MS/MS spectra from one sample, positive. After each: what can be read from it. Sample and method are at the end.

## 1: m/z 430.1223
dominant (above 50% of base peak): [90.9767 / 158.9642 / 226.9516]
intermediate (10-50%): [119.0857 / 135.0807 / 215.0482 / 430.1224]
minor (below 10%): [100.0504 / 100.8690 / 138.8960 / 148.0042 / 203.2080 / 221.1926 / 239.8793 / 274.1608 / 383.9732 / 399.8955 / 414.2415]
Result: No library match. No confident formula. Low-mass fragments fit 135.0807 C9H11O+, 119.0857 C9H11+, 100.0504 C3H6N3O+. Observed at 299 s.

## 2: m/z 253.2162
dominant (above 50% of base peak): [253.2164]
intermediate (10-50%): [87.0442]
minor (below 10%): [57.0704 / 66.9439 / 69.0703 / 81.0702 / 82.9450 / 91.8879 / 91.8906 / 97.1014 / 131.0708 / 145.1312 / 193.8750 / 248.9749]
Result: Tentative composition C16H29O2+. Confidence 0.77. Observed at 315 s.
Peak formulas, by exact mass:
  57.0704: C4H9+
  69.0703: C5H9+
  81.0702: C6H9+
  87.0442: C4H7O2+
  97.1014: C7H13+
  253.2164: C16H29O2+ precursor

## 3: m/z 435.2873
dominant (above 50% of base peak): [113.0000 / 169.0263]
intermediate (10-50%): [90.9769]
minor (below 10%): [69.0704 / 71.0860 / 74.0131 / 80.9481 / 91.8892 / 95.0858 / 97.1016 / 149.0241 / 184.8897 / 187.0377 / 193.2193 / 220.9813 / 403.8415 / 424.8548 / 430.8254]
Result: Ion C22H44O6P+, likely [M+H]+ of C22H43O6P; structure open. A better scan would help confirm this. Confidence 0.90. Observed at 339 s.
Peak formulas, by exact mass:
  69.0704: C5H9+
  71.0860: C5H11+
  95.0858: C7H11+
  97.1016: C7H13+
  113.0000: CH6O4P+
  149.0241: C8H5O3+
  169.0263: C4H10O5P+
  187.0377: C4H12O6P+
Ranked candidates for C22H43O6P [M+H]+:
  CCCCCCCCC=CCCCCCCC=COCC(O)COP(=O)(O)OC (in silico), p=12%
  something else, p=88%

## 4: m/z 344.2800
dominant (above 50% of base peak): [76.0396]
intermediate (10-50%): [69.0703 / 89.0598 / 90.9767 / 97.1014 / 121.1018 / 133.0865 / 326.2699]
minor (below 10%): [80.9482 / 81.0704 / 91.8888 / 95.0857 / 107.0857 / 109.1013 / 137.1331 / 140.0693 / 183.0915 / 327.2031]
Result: Composition C19H38NO4+; not identified further. A better scan would help confirm this. Confidence 0.97. Observed at 347 s.
Peak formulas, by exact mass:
  69.0703: C5H9+
  76.0396: C2H6NO2+
  81.0704: C6H9+
  95.0857: C7H11+
  97.1014: C7H13+
  107.0857: C8H11+
  109.1013: C8H13+
  121.1018: C9H13+
  137.1331: C10H17+
  326.2699: C19H36NO3+ loss of H2O

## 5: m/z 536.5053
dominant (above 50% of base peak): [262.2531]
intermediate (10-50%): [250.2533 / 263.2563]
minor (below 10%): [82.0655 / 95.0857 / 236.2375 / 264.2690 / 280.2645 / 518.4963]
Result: Tentatively the lipid Cer 34:2;O2 (C34H65NO3, [M+H]+). Confidence 0.53. Observed at 441 s.
Peak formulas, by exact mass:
  82.0655: C5H8N+
  236.2375: C16H30N+
  250.2533: C17H32N+
  262.2531: C18H32N+
  264.2690: C18H34N+
  280.2645: C18H34NO+

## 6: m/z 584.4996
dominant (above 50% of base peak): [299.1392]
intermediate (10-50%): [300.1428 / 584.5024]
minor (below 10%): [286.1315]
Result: Composition C36H67NNaO3+; not identified further. This ion alone may not settle the call. Observed at 460 s.

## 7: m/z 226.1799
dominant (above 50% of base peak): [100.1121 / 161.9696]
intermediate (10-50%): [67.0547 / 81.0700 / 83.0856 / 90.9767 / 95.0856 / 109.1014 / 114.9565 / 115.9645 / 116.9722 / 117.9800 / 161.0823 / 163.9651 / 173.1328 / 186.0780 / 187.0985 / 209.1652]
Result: Tentative composition C13H24NO2+. This spectrum alone may not be enough to confirm it. Much of the strong signal is not assigned to this ion. Observed at 460 s.

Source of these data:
Organism: Homo sapiens
Acquired on: Q Exactive
Preparation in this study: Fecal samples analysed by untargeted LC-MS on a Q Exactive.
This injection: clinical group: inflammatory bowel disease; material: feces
Project: IBD Stool Samples Metabolomics
Keywords: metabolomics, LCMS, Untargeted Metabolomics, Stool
